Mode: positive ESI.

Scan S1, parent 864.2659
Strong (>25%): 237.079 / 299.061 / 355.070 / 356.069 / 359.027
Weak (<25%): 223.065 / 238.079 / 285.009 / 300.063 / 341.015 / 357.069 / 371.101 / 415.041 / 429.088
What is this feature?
Reads as siloxane background ion. (p = 0.95). Eluted at 11.4 min.

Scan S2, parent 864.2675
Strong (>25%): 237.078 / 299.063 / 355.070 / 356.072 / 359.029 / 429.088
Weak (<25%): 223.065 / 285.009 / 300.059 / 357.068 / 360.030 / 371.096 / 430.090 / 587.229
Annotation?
Reads as siloxane background ion. (p = 0.95). Eluted at 11.4 min.

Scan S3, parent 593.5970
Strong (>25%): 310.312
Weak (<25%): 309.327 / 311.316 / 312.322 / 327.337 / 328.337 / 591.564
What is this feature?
The ion is C38H77N2O2+. This scan alone may not settle the call. Eluted at 11.5 min.

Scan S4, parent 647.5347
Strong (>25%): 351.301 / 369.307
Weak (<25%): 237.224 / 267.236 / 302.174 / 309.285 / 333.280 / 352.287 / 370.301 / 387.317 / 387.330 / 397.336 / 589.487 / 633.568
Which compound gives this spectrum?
Tentative composition C39H71N2O5+. (p = 0.89). Eluted at 11.5 min.
Ranked candidates for C39H70N2O5 [M+H]+: CCC=CCC=CCC=CCCCCCCCC(=O)OC(CCCCCCCC)CCCCCCC(=O)NC(CCCN)C(=O)O: 0.18 | none of these: 0.82
Peak formulas, by exact mass: m/z 352.287 C24H36N2+• | m/z 351.301 C21H39N2O2+ | m/z 333.280 C22H37O2+ | m/z 302.174 C18H24NO3+

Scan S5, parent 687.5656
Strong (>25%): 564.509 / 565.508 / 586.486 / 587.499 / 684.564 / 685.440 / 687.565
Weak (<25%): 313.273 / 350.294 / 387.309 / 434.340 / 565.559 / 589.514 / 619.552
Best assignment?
Tentative composition C40H76N2NaO5+. Another ion of the same compound would help confirm this. Eluted at 11.5 min.

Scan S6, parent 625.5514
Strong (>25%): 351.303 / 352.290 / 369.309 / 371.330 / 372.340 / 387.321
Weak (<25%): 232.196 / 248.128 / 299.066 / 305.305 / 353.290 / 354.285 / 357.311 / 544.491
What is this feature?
Likely formula C37H72N2O5 ([M+H]+, ion C37H73N2O5+). Eluted at 11.6 min.

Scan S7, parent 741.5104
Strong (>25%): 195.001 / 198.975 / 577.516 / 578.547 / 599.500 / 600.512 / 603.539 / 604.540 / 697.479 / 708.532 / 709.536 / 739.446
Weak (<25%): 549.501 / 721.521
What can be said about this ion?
Tentative composition C38H75N2NaO8P+. Another ion of the same compound would help confirm this. (p = 0.54). Eluted at 11.6 min.
Peak formulas, by exact mass: m/z 697.479 C37H71NaO8P+ (CH4N2 lost) | m/z 600.512 C35H71NO4P+ | m/z 198.975 C2H4N2O7P+

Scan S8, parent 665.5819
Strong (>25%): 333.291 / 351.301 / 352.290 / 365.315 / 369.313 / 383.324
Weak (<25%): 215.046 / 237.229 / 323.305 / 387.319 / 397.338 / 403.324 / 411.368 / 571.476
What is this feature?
Tentative composition C40H77N2O5+. Eluted at 11.7 min.

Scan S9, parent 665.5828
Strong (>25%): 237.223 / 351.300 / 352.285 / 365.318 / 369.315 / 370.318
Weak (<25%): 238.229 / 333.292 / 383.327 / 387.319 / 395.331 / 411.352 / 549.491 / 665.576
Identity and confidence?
Tentative composition C40H77N2O5+. (p = 0.86). Eluted at 11.7 min.
Ranked candidates for C40H76N2O5 [M+H]+: CCCCCCCCCC=CCCCCCCCC(=O)OC(CCCCCCCC)CCCCCCC(=O)NC(CCCN)C(=O)O: 0.05 | CCCCCCCCCCCCCC(CC(=O)NC(CCCN)C(=O)O)OC(=O)CCCCCCCCCC1CC1CCCCCC: 0.05 | none of these: 0.90
Peak formulas, by exact mass: m/z 665.576 C40H77N2O5+ precursor | m/z 549.491 C38H63NO+• | m/z 383.327 C22H43N2O3+ | m/z 365.318 C22H41N2O2+ | m/z 352.285 C21H38NO3+ | m/z 351.300 C21H39N2O2+

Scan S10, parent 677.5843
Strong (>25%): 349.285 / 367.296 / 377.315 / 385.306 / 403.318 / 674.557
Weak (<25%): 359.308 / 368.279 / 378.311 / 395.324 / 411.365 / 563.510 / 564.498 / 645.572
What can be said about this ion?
Tentative composition C46H77O3+. This scan alone may not settle the call. Eluted at 11.7 min.

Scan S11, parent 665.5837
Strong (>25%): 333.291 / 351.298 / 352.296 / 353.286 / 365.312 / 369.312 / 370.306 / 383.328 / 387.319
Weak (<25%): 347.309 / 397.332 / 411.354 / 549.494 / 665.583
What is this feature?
Tentative composition C40H77N2O5+. This scan alone may not settle the call. Eluted at 11.7 min.

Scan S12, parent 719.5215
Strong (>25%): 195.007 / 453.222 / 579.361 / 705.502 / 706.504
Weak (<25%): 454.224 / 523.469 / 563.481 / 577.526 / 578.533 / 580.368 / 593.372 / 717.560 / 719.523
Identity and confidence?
The ion is C39H76O9P+. This scan alone may not settle the call. Eluted at 11.7 min.

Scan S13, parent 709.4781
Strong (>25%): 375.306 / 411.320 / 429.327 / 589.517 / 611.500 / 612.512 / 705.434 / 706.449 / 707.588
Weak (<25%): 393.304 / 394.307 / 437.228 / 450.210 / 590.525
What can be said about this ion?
Tentative composition C38H71NaO8P+. Eluted at 11.8 min.

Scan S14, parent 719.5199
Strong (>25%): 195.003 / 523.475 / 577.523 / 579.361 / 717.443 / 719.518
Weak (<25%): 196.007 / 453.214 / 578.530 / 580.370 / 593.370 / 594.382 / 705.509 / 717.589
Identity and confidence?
Tentative composition C39H76O9P+. This scan alone may not settle the call. Eluted at 11.9 min.

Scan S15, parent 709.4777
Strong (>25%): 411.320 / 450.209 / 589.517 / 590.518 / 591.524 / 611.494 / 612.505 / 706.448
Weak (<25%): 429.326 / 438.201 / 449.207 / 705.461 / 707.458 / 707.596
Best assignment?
Tentative composition C38H71NaO8P+. This scan alone may not settle the call. Eluted at 12.0 min.

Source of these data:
Mass spectrometer: maXis
Run details: run type: blank; method: C18 reversed phase, ESI, maXis Q-TOF
Title: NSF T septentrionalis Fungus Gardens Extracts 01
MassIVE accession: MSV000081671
